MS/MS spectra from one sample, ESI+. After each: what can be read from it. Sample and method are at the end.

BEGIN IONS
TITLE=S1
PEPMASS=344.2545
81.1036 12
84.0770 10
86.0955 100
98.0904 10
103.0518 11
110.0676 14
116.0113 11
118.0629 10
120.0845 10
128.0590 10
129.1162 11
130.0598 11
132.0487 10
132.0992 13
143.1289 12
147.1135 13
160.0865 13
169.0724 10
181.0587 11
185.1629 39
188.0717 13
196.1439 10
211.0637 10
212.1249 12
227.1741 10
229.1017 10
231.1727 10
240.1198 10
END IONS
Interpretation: Tentative composition C17H34N3O4+. This spectrum alone may not be enough to confirm it. Retention 3.6 min.

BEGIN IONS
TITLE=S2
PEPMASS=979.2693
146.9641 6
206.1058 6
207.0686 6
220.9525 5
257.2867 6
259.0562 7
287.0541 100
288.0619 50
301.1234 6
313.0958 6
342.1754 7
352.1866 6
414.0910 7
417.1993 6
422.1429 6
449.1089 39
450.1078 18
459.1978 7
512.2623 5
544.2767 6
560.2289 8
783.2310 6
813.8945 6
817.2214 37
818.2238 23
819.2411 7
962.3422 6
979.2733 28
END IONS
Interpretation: Tentative composition C44H51O25+. Likely class: Flavonoids. Retention 3.6 min.
Fragment ions: 979.2733 C44H51O25+ (precursor); 818.2238 C38H42O20+•; 817.2214 C38H41O20+; 783.2310 C42H39O15+; 459.1978 C32H27O3+; 449.1089 C21H21O11+; 417.1993 C16H33O12+; 301.1234 C21H17O2+; 288.0619 C15H12O6+•; 287.0541 C15H11O6+

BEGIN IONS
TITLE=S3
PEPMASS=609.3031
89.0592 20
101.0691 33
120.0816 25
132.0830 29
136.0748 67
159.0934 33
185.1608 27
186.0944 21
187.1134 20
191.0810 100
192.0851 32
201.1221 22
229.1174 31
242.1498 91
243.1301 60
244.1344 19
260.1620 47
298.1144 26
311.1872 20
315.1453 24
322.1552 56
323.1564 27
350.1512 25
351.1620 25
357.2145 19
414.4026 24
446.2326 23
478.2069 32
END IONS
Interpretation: Tentative composition C31H41N6O7+. Retention 4.0 min.
Fragment ions: 478.2069 C25H28N5O5+; 357.2145 C16H29N4O5+; 351.1620 C11H23N6O7+; 350.1512 C20H20N3O3+; 322.1552 C19H20N3O2+; 298.1144 C11H16N5O5+; 243.1301 C6H19N4O6+; 242.1498 C11H20N3O3+; 229.1174 C8H15N5O3+•; 191.0810 C10H11N2O2+; 136.0748 C6H8N4+•; 120.0816 C8H10N+

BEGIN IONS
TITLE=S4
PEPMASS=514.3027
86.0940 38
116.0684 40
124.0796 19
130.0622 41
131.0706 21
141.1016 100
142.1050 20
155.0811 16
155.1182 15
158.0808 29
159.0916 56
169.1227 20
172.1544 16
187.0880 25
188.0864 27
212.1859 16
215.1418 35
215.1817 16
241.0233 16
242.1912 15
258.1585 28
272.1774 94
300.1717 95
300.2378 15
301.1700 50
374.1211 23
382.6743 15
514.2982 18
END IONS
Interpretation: Tentative composition C27H40N5O5+. Retention 4.0 min.
Chance of each structure for C27H39N5O5 [M+H]+: CC(C)CC(N)C(=O)NC(Cc1c[nH]c2ccccc12)C(=O)NC(C(=O)N1CCCC1C(=O)O)C(C)C (in silico), p=0.04; CC(C)CC(NC(=O)C(N)Cc1c[nH]c2ccccc12)C(=O)NC(C(=O)N1CCCC1C(=O)O)C(C)C (in silico), p=0.03; CCC(C)C(N)C(=O)NC(Cc1c[nH]c2ccccc12)C(=O)NC(C(=O)N1CCCC1C(=O)O)C(C)C (in silico), p=0.03; CCC(C)C(NC(=O)C(N)Cc1c[nH]c2ccccc12)C(=O)NC(C(=O)N1CCCC1C(=O)O)C(C)C (in silico), p=0.03; none of these, p=0.87
Fragment ions: 514.2982 C27H40N5O5+ (precursor); 300.1717 C17H22N3O2+; 242.1912 C17H24N+; 215.1418 C13H17N3+•; 169.1227 C10H17O2+; 159.0916 C10H11N2+; 158.0808 C7H12NO3+; 155.1182 C8H15N2O+; 155.0811 C7H11N2O2+; 141.1016 C7H13N2O+; 131.0706 C6H11O3+; 130.0622 C4H8N3O2+

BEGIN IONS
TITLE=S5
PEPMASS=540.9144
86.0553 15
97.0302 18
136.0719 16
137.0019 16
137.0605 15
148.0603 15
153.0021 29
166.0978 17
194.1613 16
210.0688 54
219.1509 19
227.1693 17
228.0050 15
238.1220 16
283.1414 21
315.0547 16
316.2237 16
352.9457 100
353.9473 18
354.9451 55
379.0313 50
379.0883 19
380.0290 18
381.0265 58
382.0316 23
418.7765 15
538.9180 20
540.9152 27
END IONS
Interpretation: Low-mass fragments fit 166.0978 C8H12N3O+, 137.0605 C8H9O2+. Formula: undetermined. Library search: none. Retention 4.2 min.

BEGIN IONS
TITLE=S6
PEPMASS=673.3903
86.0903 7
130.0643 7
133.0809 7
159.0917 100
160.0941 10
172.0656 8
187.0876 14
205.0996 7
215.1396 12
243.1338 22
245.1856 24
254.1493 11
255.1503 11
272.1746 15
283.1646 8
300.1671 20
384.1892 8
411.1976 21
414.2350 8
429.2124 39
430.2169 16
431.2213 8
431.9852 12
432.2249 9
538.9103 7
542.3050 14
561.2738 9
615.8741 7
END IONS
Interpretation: Tentative composition C34H53N6O8+. Retention 4.7 min.
Fragment ions: 542.3050 C33H40N3O4+; 432.2249 C21H30N5O5+; 429.2124 C22H29N4O5+; 414.2350 C18H32N5O6+; 411.1976 C17H27N6O6+; 384.1892 C16H26N5O6+; 255.1503 C16H19N2O+; 245.1856 C12H25N2O3+; 243.1338 C11H19N2O4+; 215.1396 C10H19N2O3+; 187.0876 C11H11N2O+; 159.0917 C10H11N2+

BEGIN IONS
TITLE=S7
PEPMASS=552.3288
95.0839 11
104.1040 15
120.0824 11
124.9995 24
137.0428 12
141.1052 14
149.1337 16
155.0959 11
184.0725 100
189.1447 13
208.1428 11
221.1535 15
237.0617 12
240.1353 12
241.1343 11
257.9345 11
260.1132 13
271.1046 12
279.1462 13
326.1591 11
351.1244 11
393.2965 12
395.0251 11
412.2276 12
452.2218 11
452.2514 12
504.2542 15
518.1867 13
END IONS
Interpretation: Tentative composition C26H51NO9P+. Retention 5.1 min.
Fragment ions: 279.1462 C15H21NO4+•; 271.1046 C12H17NO6+•; 260.1132 C11H18NO6+; 240.1353 C9H23NO4P+; 221.1535 C14H21O2+; 184.0725 C9H12O4+•; 149.1337 C11H17+; 124.9995 C2H6O4P+

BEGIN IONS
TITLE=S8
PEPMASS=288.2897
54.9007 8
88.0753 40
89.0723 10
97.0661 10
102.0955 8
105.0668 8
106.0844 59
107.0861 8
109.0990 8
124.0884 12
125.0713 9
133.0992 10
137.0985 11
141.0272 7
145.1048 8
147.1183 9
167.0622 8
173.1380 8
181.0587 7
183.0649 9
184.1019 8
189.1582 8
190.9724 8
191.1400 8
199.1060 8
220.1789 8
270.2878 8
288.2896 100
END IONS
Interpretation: Tentative composition C17H38NO2+. Retention 5.5 min.

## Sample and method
Study organism: Homo sapiens
MS platform: maXis
Sample: food sample: FF12; material: fermented food
Study: CF Sputum vs. Food
Repository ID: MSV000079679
